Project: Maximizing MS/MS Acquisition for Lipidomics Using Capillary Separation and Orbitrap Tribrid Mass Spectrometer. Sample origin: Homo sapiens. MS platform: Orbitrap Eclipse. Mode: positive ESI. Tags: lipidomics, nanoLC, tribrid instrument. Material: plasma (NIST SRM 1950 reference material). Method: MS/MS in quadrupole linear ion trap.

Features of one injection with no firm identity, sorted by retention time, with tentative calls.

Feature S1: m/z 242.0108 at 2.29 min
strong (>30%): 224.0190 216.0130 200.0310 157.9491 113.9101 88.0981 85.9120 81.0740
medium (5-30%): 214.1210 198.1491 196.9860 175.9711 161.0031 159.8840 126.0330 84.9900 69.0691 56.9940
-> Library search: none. No confident formula.

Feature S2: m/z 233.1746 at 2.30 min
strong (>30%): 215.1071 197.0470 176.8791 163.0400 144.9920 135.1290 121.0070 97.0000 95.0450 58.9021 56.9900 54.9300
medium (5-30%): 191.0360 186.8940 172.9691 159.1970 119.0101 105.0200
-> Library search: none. No confident formula.

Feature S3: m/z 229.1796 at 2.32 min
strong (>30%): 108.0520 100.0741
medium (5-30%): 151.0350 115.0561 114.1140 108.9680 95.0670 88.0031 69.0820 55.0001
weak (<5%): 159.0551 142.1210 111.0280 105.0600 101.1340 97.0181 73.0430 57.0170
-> Tentative composition C13H25O3+. This scan alone may not settle the call. Much of the strong signal is not assigned to this ion.

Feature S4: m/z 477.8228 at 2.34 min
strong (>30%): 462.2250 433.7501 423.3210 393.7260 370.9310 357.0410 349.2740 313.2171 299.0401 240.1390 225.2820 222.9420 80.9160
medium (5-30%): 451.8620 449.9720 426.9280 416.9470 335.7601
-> Likely inorganic or metal-containing ion.

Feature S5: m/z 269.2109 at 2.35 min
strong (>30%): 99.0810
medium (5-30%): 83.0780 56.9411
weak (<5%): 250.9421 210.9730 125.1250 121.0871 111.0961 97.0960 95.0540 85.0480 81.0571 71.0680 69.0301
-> Tentative composition C16H29O3+. This ion alone may not settle the call.
Peaks:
- m/z 99.0810 C6H11O+

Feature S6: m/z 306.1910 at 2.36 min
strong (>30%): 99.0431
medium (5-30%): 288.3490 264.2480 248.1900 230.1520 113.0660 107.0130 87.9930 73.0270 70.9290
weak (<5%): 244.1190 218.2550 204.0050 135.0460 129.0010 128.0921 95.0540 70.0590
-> Tentative composition C14H28NO6+.
Peaks:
- m/z 99.0431 C5H7O2+

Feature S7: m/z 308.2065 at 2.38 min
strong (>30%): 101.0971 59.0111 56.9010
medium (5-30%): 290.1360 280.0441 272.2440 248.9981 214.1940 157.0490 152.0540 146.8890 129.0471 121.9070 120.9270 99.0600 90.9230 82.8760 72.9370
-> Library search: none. No confident formula.

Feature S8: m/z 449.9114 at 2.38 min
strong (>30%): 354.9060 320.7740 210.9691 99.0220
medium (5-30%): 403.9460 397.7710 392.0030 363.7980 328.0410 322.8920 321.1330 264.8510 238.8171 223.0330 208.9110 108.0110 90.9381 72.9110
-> Likely inorganic or metal-containing ion.

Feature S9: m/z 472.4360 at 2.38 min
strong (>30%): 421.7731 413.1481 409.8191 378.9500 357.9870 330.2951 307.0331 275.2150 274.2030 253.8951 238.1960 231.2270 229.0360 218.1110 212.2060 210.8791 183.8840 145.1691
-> Tentative composition C28H58NO4+. Much of the strong signal is not assigned to this ion.

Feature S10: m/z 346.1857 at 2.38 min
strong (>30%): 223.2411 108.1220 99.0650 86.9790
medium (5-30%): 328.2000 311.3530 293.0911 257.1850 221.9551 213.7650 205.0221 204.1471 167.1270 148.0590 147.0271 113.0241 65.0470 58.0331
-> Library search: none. No confident formula.

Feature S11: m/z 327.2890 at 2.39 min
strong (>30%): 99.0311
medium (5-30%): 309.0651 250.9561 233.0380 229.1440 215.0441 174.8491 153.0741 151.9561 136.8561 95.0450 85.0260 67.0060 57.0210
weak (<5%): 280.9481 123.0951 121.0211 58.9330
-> Tentative composition C20H39O3+. This spectrum alone may not be enough to confirm it.

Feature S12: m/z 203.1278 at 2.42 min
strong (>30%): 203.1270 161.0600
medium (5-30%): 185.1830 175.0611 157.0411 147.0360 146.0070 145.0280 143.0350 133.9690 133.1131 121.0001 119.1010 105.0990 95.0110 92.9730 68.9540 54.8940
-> Tentative composition C10H19O4+. Possibly formed in the source. Much of the strong signal is not assigned to this ion.

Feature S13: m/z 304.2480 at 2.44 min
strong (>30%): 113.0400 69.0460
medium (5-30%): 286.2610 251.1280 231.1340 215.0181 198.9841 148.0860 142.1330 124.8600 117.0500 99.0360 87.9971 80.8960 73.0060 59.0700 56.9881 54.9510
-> Tentative composition C16H34NO4+. This ion alone may not settle the call. Much of the strong signal is not assigned to this ion.

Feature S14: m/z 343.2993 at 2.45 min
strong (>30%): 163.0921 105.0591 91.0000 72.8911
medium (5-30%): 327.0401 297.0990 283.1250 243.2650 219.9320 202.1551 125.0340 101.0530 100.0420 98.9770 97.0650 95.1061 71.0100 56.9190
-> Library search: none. No confident formula.

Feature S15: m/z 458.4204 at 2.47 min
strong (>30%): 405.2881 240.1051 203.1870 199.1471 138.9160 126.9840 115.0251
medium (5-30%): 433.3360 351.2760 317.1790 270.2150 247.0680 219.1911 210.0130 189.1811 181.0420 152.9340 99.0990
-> Tentative composition C27H56NO4+. Much of the strong signal is not assigned to this ion.
